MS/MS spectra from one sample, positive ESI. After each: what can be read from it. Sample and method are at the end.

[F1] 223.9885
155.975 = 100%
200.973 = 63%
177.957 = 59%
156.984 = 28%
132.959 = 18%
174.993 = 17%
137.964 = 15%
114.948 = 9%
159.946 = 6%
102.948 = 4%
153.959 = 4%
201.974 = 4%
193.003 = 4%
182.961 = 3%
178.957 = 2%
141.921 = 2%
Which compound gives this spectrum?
Reads as inorganic or metal-containing ion. Eluted at 513 s.

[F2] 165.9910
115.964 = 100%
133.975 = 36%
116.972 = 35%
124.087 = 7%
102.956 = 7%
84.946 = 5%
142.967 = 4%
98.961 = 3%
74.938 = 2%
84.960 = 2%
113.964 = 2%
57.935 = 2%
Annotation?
Reads as inorganic or metal-containing ion. Eluted at 514 s.

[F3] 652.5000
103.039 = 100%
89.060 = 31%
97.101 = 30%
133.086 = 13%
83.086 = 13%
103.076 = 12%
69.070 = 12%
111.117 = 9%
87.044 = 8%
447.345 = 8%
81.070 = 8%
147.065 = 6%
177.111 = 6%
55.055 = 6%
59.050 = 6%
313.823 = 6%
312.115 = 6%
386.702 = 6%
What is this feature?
C34H70NO10+; most likely C34H66O10 as [M+NH4]+. No structure assigned. Eluted at 514 s.
Chance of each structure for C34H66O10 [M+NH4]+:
CCCCCCCCC=CCCCCCCCCOCCOCCOCCOCCOCCOCCOCCOCC(=O)O (in silico) 21%
something else 79%
Assigned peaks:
m/z 147.065 C6H11O4+
m/z 111.117 C8H15+
m/z 103.076 C5H11O2+
m/z 103.039 C4H7O3+
m/z 97.101 C7H13+
m/z 87.044 C4H7O2+
m/z 83.086 C6H11+
m/z 81.070 C6H9+
m/z 69.070 C5H9+
m/z 59.050 C3H7O+
m/z 55.055 C4H7+

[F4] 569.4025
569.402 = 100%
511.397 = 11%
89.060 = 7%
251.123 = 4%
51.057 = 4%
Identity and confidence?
Best ion formula, uncertain: C30H58NaO8+. Eluted at 516 s.
Chance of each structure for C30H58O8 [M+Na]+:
CCCCCCCCC=CCCCCCCCC(=O)OCCOCCOCCOCCOCCOCCO 10%
bis[2-(2-hexoxyethoxy)ethyl] decanedioate, CCCCCCOCCOCCOC(=O)CCCCCCCCC(=O)OCCOCCOCCCCCC 3%
something else 87%
Assigned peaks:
m/z 569.402 precursor
m/z 511.397 C28H56NaO6+ loss of C2H2O2

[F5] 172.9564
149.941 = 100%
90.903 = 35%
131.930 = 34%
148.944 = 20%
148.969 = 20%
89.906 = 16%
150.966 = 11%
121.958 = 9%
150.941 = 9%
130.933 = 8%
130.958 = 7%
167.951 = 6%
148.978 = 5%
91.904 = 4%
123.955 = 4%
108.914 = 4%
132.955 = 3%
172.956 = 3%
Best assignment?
Reads as inorganic or metal-containing ion. Eluted at 517 s.

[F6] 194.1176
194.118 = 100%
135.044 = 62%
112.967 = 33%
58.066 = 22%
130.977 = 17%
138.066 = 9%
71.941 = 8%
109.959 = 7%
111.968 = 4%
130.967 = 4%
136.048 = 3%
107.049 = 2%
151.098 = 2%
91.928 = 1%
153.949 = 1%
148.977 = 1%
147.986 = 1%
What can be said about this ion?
C11H16NO2+; most likely C11H16NO2 as [M]+. No structure assigned. Eluted at 518 s.
Chance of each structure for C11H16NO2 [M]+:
(4-carboxyphenyl)methyl-trimethylazanium, C[N+](C)(C)Cc1ccc(C(=O)O)cc1 31%
something else 69%
Assigned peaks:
m/z 194.118 precursor
m/z 135.044 C8H7O2+ loss of C3H9N
m/z 58.066 C3H8N+

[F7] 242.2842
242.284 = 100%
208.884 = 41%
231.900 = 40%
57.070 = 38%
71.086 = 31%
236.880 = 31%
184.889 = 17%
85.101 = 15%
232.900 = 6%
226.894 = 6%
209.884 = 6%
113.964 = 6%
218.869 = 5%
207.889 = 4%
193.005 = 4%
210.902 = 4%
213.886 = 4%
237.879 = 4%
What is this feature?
Ion formula C16H36N+; adduct and structure open. Eluted at 526 s.

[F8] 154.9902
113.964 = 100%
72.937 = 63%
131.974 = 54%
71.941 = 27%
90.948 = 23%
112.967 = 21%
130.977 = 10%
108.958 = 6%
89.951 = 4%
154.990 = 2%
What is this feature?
Reads as inorganic or metal-containing ion. Eluted at 529 s.

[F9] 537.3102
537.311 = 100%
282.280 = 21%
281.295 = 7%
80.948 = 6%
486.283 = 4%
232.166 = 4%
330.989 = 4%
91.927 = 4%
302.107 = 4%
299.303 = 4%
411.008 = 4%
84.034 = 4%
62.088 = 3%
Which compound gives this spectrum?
Best ion formula, uncertain: C31H47NaO4P+. Another ion of the same compound would help confirm this. Eluted at 535 s.

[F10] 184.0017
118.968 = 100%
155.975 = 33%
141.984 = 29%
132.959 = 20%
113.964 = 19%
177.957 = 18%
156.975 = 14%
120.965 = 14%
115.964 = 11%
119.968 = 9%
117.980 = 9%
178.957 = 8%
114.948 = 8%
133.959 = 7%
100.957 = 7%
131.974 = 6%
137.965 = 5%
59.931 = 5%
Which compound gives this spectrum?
Reads as inorganic or metal-containing ion. Eluted at 539 s.

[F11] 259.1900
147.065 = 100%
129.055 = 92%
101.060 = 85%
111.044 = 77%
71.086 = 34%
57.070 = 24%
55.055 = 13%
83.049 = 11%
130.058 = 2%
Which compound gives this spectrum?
[M+H]+ of C14H26O4; probably Mono(2-ethylhexyl) adipate, CCCCC(CC)COC(=O)CCCCC(=O)O or a near isomer. Class: Fatty Acyls. Eluted at 542 s.
Chance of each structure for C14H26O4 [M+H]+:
Mono(2-ethylhexyl) adipate, CCCCC(CC)COC(=O)CCCCC(=O)O 40%
Diisobutyl adipate, CC(C)COC(=O)CCCCC(=O)OCC(C)C 4%
something else 56%
Assigned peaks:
m/z 147.065 C6H11O4+
m/z 129.055 C6H9O3+
m/z 111.044 C6H7O2+
m/z 101.060 C5H9O2+
m/z 83.049 C5H7O+
m/z 71.086 C5H11+
m/z 57.070 C4H9+
m/z 55.055 C4H7+

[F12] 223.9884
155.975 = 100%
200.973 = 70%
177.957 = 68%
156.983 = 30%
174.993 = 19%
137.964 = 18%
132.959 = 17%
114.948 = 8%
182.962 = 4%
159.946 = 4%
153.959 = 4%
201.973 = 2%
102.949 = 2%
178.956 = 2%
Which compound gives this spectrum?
Reads as inorganic or metal-containing ion. Eluted at 543 s.

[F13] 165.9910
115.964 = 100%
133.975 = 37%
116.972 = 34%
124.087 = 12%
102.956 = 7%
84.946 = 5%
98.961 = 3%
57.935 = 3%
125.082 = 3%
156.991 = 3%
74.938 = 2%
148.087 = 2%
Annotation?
Reads as inorganic or metal-containing ion. Eluted at 546 s.

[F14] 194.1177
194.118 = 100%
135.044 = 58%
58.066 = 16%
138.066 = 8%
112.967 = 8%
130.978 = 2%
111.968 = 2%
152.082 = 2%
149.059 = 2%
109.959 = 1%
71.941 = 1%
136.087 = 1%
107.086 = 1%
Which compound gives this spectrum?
Best ion formula, uncertain: C11H16NO2+. This spectrum alone may not be enough to confirm it. Eluted at 549 s.
Chance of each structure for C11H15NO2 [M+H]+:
Butyl 4-aminobenzoate, CCCCOC(=O)c1ccc(N)cc1 26%
pentyl pyridine-4-carboxylate, CCCCCOC(=O)c1ccncc1 3%
something else 71%
Assigned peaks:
m/z 194.118 precursor
m/z 135.044 C8H7O2+ loss of C3H9N
m/z 58.066 C3H8N+

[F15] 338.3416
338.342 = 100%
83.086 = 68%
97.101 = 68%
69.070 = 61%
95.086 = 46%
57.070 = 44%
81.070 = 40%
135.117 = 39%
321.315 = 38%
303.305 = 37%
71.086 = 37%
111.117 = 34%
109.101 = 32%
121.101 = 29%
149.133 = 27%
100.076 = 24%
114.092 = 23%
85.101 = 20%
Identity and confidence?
C22H44NO+; most likely C22H43NO as [M+H]+. No structure assigned. Class: Fatty Acyls. Eluted at 549 s.
Assigned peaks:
m/z 338.342 precursor
m/z 321.315 C22H41O+ loss of NH3
m/z 303.305 C22H39+ loss of H2O + NH3
m/z 149.133 C11H17+
m/z 135.117 C10H15+
m/z 121.101 C9H13+
m/z 114.092 C6H12NO+
m/z 111.117 C8H15+
m/z 109.101 C8H13+
m/z 100.076 C5H10NO+
m/z 97.101 C7H13+
m/z 95.086 C7H11+
m/z 85.101 C6H13+
m/z 83.086 C6H11+
m/z 81.070 C6H9+
m/z 71.086 C5H11+
m/z 69.070 C5H9+
m/z 57.070 C4H9+

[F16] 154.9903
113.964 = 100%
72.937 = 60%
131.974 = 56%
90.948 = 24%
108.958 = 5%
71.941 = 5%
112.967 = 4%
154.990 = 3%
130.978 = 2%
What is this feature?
Reads as inorganic or metal-containing ion. Eluted at 559 s.

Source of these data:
MS platform: Q Exactive
Sample metadata: run type: blank; method: C18 RP-UHPLC Q Exactive positive
Project: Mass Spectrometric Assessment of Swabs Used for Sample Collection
